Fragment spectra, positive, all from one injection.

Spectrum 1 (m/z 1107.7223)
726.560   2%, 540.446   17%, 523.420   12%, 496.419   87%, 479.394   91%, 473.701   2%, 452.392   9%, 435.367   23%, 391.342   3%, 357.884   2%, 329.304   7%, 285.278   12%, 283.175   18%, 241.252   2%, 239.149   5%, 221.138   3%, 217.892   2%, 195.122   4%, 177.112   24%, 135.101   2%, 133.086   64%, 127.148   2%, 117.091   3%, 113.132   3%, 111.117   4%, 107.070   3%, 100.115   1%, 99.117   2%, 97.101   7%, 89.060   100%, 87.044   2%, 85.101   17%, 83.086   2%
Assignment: By mass alone: 133.086 C6H13O3+, 89.060 C4H9O2+, 85.101 C6H13+. Possible markers: 133.086 (polyethylene glycol unit), 89.060 (polyethylene glycol unit). Retention 6.1 min.

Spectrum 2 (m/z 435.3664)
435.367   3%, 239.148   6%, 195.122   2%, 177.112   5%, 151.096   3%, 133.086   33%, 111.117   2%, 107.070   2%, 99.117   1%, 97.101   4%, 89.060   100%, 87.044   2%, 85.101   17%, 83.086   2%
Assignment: Tentatively CCCCCCCCCCCCCCOCCOCCOCCOCCOCCO or a related isomer (C24H50O6, [M+H]+). Likely class: Organooxygen compounds. (p = 0.57). Retention 6.1 min.
Candidates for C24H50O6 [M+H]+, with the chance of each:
  CCCCCCCCCCCCCCOCCOCCOCCOCCOCCO (0.57)
  none of these (0.43)

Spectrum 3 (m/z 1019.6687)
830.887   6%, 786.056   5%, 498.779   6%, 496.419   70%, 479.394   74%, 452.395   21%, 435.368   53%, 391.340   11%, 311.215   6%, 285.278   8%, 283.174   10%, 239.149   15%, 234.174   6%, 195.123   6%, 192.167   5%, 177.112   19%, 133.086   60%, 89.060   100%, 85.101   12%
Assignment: By mass alone: 133.086 C6H13O3+, 89.060 C4H9O2+, 85.101 C6H13+. Possible markers: 133.086 (polyethylene glycol unit), 89.060 (polyethylene glycol unit). Retention 6.1 min.

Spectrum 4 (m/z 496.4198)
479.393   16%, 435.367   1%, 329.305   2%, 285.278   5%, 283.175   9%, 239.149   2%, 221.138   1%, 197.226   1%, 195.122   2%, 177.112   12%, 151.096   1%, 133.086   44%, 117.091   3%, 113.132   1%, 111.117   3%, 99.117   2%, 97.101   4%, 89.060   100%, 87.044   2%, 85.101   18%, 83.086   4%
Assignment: Assigned ions: 479.393 C26H55O7+, 283.175 C12H27O7+, 85.101 C6H13+. Tentatively 3,6,9,12,15,18-Hexaoxadotriacontan-1-ol, CCCCCCCCCCCCCCOCCOCCOCCOCCOCCOCCO or a related isomer (C26H54O7, [M+NH4]+). Likely class: Organooxygen compounds. (p = 0.59). Retention 6.1 min.
Candidates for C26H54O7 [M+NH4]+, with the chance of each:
  3,6,9,12,15,18-Hexaoxadotriacontan-1-ol, CCCCCCCCCCCCCCOCCOCCOCCOCCOCCOCCO (0.59)
  none of these (0.41)

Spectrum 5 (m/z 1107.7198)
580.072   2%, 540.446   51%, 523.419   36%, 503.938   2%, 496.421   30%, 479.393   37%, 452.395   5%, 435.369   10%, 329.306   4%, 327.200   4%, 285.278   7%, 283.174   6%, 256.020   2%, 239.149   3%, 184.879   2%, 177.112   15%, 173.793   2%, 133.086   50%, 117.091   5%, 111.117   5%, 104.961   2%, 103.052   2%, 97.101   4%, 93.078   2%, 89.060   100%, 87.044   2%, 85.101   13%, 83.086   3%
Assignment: By mass alone: 133.086 C6H13O3+, 89.060 C4H9O2+, 85.101 C6H13+. Possible markers: 133.086 (polyethylene glycol unit), 89.060 (polyethylene glycol unit). Retention 6.2 min.

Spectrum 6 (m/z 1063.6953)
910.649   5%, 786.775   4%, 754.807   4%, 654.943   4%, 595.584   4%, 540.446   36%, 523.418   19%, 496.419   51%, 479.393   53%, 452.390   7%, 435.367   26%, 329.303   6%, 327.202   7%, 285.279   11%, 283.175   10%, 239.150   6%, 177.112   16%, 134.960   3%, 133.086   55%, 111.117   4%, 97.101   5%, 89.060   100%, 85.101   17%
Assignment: By mass alone: 133.086 C6H13O3+, 89.060 C4H9O2+, 85.101 C6H13+. Possible markers: 133.086 (polyethylene glycol unit), 89.060 (polyethylene glycol unit). Retention 6.2 min.

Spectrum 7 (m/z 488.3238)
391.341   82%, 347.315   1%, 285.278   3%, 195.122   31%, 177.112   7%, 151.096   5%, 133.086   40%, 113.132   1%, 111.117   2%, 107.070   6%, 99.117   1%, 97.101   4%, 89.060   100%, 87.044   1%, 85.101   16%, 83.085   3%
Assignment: Likely CCCCCCCCCCCCCCOCCOCCOCCOCCOS(=O)(=O)O or a close isomer (C22H46O8S, [M+NH4]+). Likely class: Organic sulfuric acids and derivatives. (p = 0.74). Retention 6.2 min.
Candidates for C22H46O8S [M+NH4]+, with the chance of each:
  CCCCCCCCCCCCCCOCCOCCOCCOCCOS(=O)(=O)O (0.74)
  none of these (0.26)

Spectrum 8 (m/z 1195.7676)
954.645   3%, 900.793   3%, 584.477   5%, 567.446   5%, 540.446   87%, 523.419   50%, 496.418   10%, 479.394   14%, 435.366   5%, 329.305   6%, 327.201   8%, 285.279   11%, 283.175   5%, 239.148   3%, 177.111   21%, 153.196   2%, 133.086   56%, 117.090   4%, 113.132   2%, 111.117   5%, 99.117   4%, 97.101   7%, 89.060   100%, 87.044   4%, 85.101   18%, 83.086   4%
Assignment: By mass alone: 133.086 C6H13O3+, 89.060 C4H9O2+, 85.101 C6H13+. Possible markers: 133.086 (polyethylene glycol unit), 89.060 (polyethylene glycol unit). Retention 6.2 min.

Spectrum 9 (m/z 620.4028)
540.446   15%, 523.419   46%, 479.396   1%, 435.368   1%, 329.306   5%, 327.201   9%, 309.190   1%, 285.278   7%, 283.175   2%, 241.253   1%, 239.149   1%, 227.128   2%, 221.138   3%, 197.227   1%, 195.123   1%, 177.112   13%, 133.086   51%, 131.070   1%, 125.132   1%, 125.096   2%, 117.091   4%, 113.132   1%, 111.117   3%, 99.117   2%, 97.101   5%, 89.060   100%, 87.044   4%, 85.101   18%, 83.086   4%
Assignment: Fragments: 523.419 C28H59O8+, 327.201 C14H31O8+, 177.112 C8H17O4+, 133.086 C6H13O3+, 89.060 C4H9O2+, 85.101 C6H13+. Likely CCCCCCCCCCCCCCOCCOCCOCCOCCOCCOCCOCCOS(=O)(=O)O or a close isomer (C28H58O11S, [M+NH4]+). Likely class: Organic sulfuric acids and derivatives. (p = 0.72). Retention 6.2 min.
Candidates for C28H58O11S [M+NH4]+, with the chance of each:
  CCCCCCCCCCCCCCOCCOCCOCCOCCOCCOCCOCCOS(=O)(=O)O (0.72)
  none of these (0.28)

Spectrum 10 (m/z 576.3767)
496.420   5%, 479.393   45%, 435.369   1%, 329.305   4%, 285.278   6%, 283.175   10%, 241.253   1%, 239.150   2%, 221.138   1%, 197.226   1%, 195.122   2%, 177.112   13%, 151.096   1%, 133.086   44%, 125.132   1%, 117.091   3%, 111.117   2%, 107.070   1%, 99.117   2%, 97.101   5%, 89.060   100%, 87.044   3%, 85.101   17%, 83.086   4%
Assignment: Assigned ions: 479.393 C26H55O7+, 133.086 C6H13O3+, 89.060 C4H9O2+, 85.101 C6H13+. Tentatively CCCCCCCCCCCCCCOCCOCCOCCOCCOCCOCCOS(=O)(=O)O or a related isomer (C26H54O10S, [M+NH4]+). Likely class: Organic sulfuric acids and derivatives. (p = 0.54). Retention 6.2 min.
Candidates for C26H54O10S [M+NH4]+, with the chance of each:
  CCCCCCCCCCCCCCOCCOCCOCCOCCOCCOCCOS(=O)(=O)O (0.54)
  none of these (0.46)

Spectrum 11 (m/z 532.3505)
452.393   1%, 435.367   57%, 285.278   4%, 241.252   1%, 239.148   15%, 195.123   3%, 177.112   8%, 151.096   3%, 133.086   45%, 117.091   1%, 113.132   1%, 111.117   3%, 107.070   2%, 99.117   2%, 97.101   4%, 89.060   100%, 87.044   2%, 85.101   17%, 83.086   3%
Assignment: Tentatively CCCCCCCCCCCCCCOCCOCCOCCOCCOCCOS(=O)(=O)O or a related isomer (C24H50O9S, [M+NH4]+). Likely class: Organic sulfuric acids and derivatives. (p = 0.58). Retention 6.2 min.
Candidates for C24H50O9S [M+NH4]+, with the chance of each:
  CCCCCCCCCCCCCCOCCOCCOCCOCCOCCOS(=O)(=O)O (0.58)
  none of these (0.42)

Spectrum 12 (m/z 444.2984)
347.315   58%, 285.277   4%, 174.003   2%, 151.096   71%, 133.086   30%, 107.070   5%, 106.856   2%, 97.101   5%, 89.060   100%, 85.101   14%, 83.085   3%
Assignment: Likely 2-[2-(2-tetradecoxyethoxy)ethoxy]ethyl hydrogen sulfate, CCCCCCCCCCCCCCOCCOCCOCCOS(=O)(=O)O or a close isomer (C20H42O7S, [M+NH4]+). Likely class: Organic sulfuric acids and derivatives. (p = 0.72). Retention 6.2 min.
Candidates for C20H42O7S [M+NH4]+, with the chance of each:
  2-[2-(2-tetradecoxyethoxy)ethoxy]ethyl hydrogen sulfate, CCCCCCCCCCCCCCOCCOCCOCCOS(=O)(=O)O (0.72)
  none of these (0.28)

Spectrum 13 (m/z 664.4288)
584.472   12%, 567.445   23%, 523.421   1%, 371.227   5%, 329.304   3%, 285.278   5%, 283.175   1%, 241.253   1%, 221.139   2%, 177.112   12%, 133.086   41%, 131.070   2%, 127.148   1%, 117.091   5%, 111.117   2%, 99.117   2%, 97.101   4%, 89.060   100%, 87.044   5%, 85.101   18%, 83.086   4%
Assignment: Peaks explained: 133.086 C6H13O3+, 89.060 C4H9O2+. Tentatively CCCCCCCCCCCCCCOCCOCCOCCOCCOCCOCCOCCOCCOS(=O)(=O)O or a related isomer (C30H62O12S, [M+NH4]+). Likely class: Organic sulfuric acids and derivatives. (p = 0.70). Retention 6.2 min.
Candidates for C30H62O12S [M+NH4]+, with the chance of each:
  CCCCCCCCCCCCCCOCCOCCOCCOCCOCCOCCOCCOCCOS(=O)(=O)O (0.70)
  none of these (0.30)

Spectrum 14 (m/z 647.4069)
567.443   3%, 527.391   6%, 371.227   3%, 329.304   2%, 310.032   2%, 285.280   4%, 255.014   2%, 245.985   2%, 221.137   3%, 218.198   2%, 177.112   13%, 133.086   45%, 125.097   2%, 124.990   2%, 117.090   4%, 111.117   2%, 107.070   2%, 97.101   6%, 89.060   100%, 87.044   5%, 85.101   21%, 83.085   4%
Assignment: By mass alone: 133.086 C6H13O3+, 89.060 C4H9O2+, 85.101 C6H13+. Possible markers: 133.086 (polyethylene glycol unit), 89.060 (polyethylene glycol unit). Retention 6.2 min.

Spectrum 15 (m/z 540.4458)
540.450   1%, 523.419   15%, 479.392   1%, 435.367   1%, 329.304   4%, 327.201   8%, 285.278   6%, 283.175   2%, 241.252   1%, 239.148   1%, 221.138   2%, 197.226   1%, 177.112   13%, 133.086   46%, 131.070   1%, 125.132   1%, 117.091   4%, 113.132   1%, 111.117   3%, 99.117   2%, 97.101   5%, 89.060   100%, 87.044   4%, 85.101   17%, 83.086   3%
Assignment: Fragment formulas: 523.419 C28H59O8+, 85.101 C6H13+. Tentatively CCCCCCCCCCCCCCOCCOCCOCCOCCOCCOCCOCCO or a related isomer (C28H58O8, [M+NH4]+). Likely class: Organooxygen compounds. (p = 0.53). Retention 6.2 min.
Candidates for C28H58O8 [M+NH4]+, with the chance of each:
  CCCCCCCCCCCCCCOCCOCCOCCOCCOCCOCCOCCO (0.53)
  none of these (0.47)

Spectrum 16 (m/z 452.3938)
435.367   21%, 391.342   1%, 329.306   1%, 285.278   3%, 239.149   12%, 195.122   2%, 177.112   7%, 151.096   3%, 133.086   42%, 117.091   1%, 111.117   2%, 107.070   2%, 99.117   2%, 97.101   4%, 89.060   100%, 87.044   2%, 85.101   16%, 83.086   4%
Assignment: Main product ions: 435.367 C24H51O6+, 239.149 C10H23O6+, 97.101 C7H13+, 85.101 C6H13+. Tentatively CCCCCCCCCCCCCCOCCOCCOCCOCCOCCO or a related isomer (C24H50O6, [M+NH4]+). Likely class: Organooxygen compounds. (p = 0.54). Retention 6.2 min.
Candidates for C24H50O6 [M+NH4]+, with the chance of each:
  CCCCCCCCCCCCCCOCCOCCOCCOCCOCCO (0.54)
  none of these (0.46)

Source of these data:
Organism listed for the study: Homo sapiens
Acquired on: Q Exactive
Extract: ethanol
Material: surface swab
Setting: house
Study: Homechem LCMS data
